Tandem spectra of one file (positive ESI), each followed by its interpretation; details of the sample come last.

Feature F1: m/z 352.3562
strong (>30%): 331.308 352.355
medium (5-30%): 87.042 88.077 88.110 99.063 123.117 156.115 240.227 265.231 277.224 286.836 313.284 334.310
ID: Low-mass fragments fit 123.117 C9H15+, 88.110 C5H14N+. Eluted at 8.2 min.

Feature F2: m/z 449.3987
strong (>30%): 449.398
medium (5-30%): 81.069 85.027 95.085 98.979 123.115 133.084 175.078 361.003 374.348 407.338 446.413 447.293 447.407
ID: Ion formula probably C29H53O3+. A better scan would help confirm this. Eluted at 8.6 min.

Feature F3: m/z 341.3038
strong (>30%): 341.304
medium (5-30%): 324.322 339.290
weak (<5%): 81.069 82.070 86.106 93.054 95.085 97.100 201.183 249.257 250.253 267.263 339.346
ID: Ion formula probably C21H41O3+. Possibly formed in the source. Eluted at 7.7 min.

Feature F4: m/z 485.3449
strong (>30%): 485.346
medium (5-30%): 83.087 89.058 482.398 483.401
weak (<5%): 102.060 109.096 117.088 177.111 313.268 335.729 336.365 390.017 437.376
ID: Not annotated. Eluted at 7.7 min.

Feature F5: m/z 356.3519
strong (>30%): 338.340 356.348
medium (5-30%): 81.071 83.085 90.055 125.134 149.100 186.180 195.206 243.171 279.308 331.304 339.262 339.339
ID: Fragments: 338.340 C22H44NO+, 90.055 C3H8NO2+, 83.085 C6H11+. Likely formula C22H45NO2 ([M+H]+, ion C22H46NO2+). Eluted at 8.0 min.

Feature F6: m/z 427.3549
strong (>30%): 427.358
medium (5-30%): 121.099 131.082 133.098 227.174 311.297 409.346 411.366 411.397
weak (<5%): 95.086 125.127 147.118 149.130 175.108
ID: Ion formula probably C29H47O2+. Eluted at 8.4 min.

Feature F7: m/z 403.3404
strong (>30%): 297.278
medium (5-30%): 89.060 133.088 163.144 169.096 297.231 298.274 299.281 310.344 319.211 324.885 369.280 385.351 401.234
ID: Ion formula probably C23H47O5+. Eluted at 7.9 min.

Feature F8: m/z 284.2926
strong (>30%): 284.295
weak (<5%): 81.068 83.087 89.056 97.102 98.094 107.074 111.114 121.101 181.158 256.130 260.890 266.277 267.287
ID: Ion formula probably C18H38NO+. Eluted at 8.3 min.

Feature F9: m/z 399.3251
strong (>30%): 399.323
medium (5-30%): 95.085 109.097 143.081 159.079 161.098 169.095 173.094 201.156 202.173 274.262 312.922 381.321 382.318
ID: Main product ions: 173.094 C12H13O+, 95.085 C7H11+. Ion formula probably C27H43O2+. Eluted at 8.4 min.

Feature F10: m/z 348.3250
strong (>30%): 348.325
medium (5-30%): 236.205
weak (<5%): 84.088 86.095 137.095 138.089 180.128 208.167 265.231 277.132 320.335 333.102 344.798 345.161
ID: Ion formula probably C23H42NO+. A better scan would help confirm this. Eluted at 8.2 min.

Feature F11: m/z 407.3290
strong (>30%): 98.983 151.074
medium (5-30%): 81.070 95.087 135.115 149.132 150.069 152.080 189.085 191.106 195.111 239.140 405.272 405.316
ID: Ion formula probably C22H48O4P+. A better scan would help confirm this. Eluted at 8.4 min.

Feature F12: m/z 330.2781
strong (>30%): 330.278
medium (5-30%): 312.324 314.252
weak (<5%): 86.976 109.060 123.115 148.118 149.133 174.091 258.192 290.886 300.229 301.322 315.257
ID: Ion formula probably C20H37NNaO+. This ion alone may not settle the call. Eluted at 8.5 min.

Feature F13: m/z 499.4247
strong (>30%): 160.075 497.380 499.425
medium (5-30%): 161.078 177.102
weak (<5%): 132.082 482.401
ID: Fragments: 177.102 C10H13N2O+, 160.075 C10H10NO+. Likely N-behenoyl-5-hydroxytryptamide, CCCCCCCCCCCCCCCCCCCCCC(=O)NCCc1c[nH]c2ccc(O)cc12 or a close isomer (C32H54N2O2, [M+H]+). Eluted at 8.6 min.

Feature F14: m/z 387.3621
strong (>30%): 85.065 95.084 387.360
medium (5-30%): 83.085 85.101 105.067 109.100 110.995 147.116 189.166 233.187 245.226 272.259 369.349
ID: Fragment formulas: 369.349 C27H45+, 95.084 C7H11+, 85.065 C5H9O+, 83.085 C6H11+. Ion formula probably C27H47O+. Eluted at 8.2 min.

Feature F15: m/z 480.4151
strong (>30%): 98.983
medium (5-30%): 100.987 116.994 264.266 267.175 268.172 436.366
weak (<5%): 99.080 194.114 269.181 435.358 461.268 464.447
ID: Likely formula C26H55O4P ([M+NH4]+, ion C26H59NO4P+). Class: Organic phosphoric acids and derivatives. Eluted at 8.7 min.
Structure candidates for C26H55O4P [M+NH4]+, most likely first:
didodecyl ethyl phosphate, CCCCCCCCCCCCOP(=O)(OCC)OCCCCCCCCCCCC, p=30%
something else, p=70%

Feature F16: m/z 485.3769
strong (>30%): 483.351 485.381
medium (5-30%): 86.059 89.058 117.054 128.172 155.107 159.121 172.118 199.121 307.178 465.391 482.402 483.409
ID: Low-mass fragments fit 117.054 C5H9O3+, 89.058 C4H9O2+, 86.059 C4H8NO+. Commonly read as 89.058 (polyethylene glycol unit), though other structures fit. Eluted at 7.7 min.

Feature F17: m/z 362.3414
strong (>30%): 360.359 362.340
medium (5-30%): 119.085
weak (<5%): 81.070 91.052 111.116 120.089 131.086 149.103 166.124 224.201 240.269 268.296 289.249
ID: Ion formula probably C24H44NO+. Eluted at 8.2 min.

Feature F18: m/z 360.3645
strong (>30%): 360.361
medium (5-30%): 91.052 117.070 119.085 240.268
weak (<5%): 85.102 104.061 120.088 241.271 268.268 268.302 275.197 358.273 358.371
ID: Ranked ion formulas (unconfirmed): C25H46N+ 0.17. Low-mass fragments fit 119.085 C9H11+, 117.070 C9H9+. Eluted at 8.4 min.

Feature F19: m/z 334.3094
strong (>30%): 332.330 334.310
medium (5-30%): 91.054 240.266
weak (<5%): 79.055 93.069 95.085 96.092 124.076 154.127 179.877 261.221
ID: Ion formula C22H40NO+; adduct and structure open. A better scan would help confirm this. Eluted at 7.7 min.

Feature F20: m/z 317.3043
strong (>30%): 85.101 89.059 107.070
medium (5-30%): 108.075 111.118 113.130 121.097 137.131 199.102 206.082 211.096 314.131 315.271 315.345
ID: A weak lead: MG O-16:0, C19H40O3, [M+H]+. A better scan would help confirm this. Eluted at 7.7 min.

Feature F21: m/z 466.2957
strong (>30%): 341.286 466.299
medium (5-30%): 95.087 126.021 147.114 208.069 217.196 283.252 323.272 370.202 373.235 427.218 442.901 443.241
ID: Main product ions: 341.286 C21H41OS+, 323.272 C24H35+, 126.021 C2H8NO3S+. Ion formula probably C26H44NO4S+. Eluted at 8.1 min.
Structure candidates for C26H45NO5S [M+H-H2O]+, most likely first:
Taurolithocholic acid, CC(CCC(=O)NCCS(=O)(=O)O)C1CCC2C3CCC4CC(O)CCC4(C)C3CCC12C, p=30%
something else, p=70%

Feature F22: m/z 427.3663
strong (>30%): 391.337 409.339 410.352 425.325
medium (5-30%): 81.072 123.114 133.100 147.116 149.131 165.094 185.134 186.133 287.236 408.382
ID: Low-mass fragments fit 149.131 C11H17+, 147.116 C11H15+, 133.100 C10H13+. Eluted at 7.8 min.

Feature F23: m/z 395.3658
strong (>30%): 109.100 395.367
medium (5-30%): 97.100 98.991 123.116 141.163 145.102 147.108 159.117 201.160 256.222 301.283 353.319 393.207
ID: Ion formula C29H47+; adduct and structure open. A better scan would help confirm this. Eluted at 8.4 min.

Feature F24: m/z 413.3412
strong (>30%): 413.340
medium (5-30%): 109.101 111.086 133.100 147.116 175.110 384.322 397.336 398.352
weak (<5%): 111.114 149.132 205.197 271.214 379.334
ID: Ion formula probably C28H45O2+. Eluted at 8.1 min.

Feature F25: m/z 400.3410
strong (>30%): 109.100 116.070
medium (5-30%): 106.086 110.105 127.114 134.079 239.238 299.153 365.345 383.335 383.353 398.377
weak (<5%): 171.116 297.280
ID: Fragment formulas: 116.070 C5H10NO2+, 109.100 C8H13+. Ion formula probably C23H46NO4+. Eluted at 7.8 min.

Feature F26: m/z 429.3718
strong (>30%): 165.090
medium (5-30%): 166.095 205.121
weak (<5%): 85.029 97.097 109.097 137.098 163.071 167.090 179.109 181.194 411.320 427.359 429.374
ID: Ion formula C29H49O2+; adduct and structure open. A better scan would help confirm this. Eluted at 8.1 min.

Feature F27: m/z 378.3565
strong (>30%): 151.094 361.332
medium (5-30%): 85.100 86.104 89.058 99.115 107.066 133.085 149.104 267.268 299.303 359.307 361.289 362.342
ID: Fragments: 361.332 C21H45O4+, 267.268 C18H35O+, 99.115 C7H15+, 85.100 C6H13+. Likely formula C21H44O4 ([M+NH4]+, ion C21H48NO4+). Eluted at 7.7 min.

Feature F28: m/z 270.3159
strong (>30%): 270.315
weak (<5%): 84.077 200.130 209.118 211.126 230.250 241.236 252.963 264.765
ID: Ion formula C18H40N+; adduct and structure open. A better scan would help confirm this. Eluted at 8.2 min.

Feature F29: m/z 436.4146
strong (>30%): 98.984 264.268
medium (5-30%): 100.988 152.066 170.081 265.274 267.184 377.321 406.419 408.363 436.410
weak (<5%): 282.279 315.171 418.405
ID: Fragments: 282.279 C18H36NO+, 264.268 C18H34N+. Ion formula probably C28H54NO2+. Some main peaks are unassigned, so the spectrum may be mixed. Eluted at 8.3 min.

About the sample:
Sample origin: Homo sapiens
Instrument: maXis impact HD
Extract: 90% ethanol-water
Method: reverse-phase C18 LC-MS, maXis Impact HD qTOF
Material: stool (fecal swab)
Project: American Gut Phase 1 - Metabolomics
